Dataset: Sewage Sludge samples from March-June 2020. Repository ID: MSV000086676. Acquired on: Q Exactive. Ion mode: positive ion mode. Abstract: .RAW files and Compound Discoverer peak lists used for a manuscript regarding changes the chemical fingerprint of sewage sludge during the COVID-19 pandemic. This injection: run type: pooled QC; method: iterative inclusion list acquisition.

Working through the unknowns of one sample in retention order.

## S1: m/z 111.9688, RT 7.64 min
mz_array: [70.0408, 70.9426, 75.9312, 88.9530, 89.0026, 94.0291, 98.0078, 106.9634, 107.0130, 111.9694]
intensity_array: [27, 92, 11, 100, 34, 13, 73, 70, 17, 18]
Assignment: Reads as inorganic or metal-containing ion. Confidence 0.80.

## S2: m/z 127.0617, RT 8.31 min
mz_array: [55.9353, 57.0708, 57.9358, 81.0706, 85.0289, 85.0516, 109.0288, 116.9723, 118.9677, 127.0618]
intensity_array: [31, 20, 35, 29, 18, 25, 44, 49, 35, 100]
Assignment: Tentative composition C4H7N4O+.

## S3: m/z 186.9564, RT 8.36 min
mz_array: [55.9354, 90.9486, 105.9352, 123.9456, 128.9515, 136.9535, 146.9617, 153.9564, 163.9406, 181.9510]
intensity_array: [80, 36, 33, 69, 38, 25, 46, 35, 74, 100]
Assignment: Reads as inorganic or metal-containing ion. Confidence 0.80.

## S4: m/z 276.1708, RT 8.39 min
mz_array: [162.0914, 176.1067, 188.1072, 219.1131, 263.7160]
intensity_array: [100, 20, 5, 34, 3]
annotation: ["C10H12NO+", null, "C12H14NO+", "C12H15N2O2+", null]
Assignment: [M+H]+ of C15H21N3O2, probably Physostigmine, CNC(=O)Oc1ccc2c(c1)C1(C)CCN(C)C1N2C. Class: Indoles and derivatives. Confidence 0.84.
Candidates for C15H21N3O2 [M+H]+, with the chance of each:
0.84 Physostigmine, CNC(=O)Oc1ccc2c(c1)C1(C)CCN(C)C1N2C
0.16 none of these

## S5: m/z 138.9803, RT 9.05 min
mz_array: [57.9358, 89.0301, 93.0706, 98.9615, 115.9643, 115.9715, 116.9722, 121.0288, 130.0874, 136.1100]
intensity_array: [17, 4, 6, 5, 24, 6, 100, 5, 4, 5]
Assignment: Probably not a sample metabolite as such: nickel adduct ion, NiC4H5N2+. Confidence 0.85.

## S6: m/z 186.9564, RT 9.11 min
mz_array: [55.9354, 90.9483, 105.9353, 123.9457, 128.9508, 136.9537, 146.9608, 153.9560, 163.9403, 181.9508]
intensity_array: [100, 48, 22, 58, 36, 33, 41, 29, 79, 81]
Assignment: Reads as inorganic or metal-containing ion. Confidence 0.80.

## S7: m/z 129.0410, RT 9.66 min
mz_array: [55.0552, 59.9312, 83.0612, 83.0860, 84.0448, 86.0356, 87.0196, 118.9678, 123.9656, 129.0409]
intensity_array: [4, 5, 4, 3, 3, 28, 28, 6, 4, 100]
annotation: [null, null, null, null, null, null, "C2H3N2O2+", null, null, "precursor"]
Assignment: [M+H]+ of C3H4N4O2; a weak lead is Terbuthylazine-TP MT24 (LM1), Nc1nc(O)nc(O)n1 or something close to it. Class: Triazines. Confidence 0.66.
Candidates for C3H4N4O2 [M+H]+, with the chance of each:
0.46 Terbuthylazine-TP MT24 (LM1), Nc1nc(O)nc(O)n1
0.03 N=c1nc(O)ncn1O (in silico)
0.51 none of these

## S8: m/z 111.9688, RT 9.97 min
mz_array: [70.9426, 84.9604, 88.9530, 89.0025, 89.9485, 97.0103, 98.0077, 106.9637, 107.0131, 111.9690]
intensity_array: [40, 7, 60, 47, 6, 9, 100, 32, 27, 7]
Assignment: Reads as inorganic or metal-containing ion. This scan alone may not settle the call. Confidence 0.77.

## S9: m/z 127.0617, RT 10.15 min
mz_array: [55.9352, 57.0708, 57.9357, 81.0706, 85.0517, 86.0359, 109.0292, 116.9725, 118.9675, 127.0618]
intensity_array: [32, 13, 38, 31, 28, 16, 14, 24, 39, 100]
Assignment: Tentative composition C4H7N4O+.

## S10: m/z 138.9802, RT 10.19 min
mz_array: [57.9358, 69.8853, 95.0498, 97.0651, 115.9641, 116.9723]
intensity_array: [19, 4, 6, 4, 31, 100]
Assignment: Reads as inorganic or metal-containing ion. Confidence 0.80.

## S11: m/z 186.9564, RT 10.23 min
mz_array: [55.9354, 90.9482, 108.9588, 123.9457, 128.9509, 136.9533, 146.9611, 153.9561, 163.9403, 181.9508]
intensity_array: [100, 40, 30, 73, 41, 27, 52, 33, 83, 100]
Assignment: Reads as inorganic or metal-containing ion. Confidence 0.80.

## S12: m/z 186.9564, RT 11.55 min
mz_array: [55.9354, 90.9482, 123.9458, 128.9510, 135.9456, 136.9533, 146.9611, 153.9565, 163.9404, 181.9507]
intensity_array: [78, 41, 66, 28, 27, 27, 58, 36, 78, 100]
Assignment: Reads as inorganic or metal-containing ion. Confidence 0.80.

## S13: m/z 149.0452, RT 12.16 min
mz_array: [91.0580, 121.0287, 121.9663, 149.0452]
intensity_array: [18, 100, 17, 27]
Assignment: Likely formula C6H12S2 ([M+H]+, ion C6H13S2+).

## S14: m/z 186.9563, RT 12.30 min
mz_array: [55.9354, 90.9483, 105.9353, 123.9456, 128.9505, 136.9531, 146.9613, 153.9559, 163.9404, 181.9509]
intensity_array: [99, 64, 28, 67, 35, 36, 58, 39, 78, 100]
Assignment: Reads as inorganic or metal-containing ion. Confidence 0.80.

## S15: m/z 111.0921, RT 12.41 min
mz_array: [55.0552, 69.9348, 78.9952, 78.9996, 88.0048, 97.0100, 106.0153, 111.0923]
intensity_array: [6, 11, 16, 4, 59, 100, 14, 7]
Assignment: Tentative composition C6H11N2+. May be an in-source fragment. Some main peaks are unassigned, so the spectrum may be mixed.

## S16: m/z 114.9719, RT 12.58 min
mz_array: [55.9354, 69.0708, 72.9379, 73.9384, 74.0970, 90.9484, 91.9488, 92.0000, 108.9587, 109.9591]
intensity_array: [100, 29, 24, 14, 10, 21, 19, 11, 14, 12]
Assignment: Reads as inorganic or metal-containing ion. Confidence 0.80.

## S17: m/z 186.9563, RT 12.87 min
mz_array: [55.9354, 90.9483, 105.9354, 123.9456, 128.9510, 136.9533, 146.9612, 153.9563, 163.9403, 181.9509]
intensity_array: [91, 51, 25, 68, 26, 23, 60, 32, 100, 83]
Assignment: Reads as inorganic or metal-containing ion. Confidence 0.80.

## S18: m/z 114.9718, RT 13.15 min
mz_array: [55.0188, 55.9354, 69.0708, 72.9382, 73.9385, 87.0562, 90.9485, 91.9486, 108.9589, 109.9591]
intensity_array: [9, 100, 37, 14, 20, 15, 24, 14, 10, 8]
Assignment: Reads as inorganic or metal-containing ion. Confidence 0.80.

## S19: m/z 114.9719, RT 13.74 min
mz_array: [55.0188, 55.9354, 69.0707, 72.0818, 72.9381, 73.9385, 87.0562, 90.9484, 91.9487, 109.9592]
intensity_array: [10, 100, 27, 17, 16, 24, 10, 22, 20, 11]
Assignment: Reads as inorganic or metal-containing ion. Confidence 0.80.

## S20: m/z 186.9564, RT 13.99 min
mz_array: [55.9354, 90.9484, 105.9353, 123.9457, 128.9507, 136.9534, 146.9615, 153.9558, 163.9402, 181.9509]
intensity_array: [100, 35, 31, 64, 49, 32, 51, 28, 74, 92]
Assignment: Reads as inorganic or metal-containing ion. Confidence 0.80.

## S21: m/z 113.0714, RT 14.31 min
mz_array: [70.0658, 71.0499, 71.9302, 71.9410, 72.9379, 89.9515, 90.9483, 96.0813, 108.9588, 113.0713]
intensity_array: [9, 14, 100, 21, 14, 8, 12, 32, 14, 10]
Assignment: Tentative composition C5H9N2O+. The call may need more than this one scan. Some main peaks are unassigned, so the spectrum may be mixed.

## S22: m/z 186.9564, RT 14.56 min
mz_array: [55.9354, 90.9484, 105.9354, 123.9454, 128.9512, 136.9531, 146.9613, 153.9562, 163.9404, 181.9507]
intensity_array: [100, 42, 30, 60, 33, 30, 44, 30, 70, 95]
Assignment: Reads as inorganic or metal-containing ion. Confidence 0.80.

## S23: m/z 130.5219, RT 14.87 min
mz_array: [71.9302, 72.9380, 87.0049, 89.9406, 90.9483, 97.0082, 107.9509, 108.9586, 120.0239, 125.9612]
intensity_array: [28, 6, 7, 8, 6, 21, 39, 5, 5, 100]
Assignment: Reads as inorganic or metal-containing ion. Confidence 0.80.

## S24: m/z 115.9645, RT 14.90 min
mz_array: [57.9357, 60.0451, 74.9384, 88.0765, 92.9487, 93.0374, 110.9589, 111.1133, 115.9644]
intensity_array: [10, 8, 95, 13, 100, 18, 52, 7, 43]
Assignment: Reads as inorganic or metal-containing ion. Confidence 0.80.

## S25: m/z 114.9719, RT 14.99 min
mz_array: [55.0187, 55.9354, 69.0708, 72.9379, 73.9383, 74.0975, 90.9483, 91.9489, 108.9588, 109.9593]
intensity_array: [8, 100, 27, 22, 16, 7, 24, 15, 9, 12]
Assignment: Reads as inorganic or metal-containing ion. Confidence 0.80.

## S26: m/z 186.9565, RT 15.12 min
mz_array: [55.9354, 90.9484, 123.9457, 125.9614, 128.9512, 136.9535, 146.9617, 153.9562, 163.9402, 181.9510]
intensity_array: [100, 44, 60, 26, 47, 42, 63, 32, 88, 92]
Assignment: Reads as inorganic or metal-containing ion. Confidence 0.80.

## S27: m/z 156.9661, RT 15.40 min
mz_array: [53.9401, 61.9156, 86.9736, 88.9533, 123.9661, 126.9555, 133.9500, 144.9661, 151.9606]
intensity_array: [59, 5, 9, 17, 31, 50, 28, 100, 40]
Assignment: Reads as inorganic or metal-containing ion. Confidence 0.80.

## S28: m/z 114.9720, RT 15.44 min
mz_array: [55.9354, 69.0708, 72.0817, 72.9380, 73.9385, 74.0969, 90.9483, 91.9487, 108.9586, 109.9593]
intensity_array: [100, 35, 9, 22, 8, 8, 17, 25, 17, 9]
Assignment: Reads as inorganic or metal-containing ion. Confidence 0.80.

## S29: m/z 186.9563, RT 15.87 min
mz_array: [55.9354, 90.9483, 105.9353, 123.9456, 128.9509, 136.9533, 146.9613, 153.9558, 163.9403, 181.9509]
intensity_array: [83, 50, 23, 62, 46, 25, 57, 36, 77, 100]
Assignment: Reads as inorganic or metal-containing ion. Confidence 0.80.

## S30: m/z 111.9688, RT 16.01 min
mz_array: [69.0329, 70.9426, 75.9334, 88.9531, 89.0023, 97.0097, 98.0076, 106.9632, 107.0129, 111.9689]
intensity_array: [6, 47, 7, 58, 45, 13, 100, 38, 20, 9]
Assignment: Reads as inorganic or metal-containing ion. This scan alone may not settle the call. Confidence 0.75.
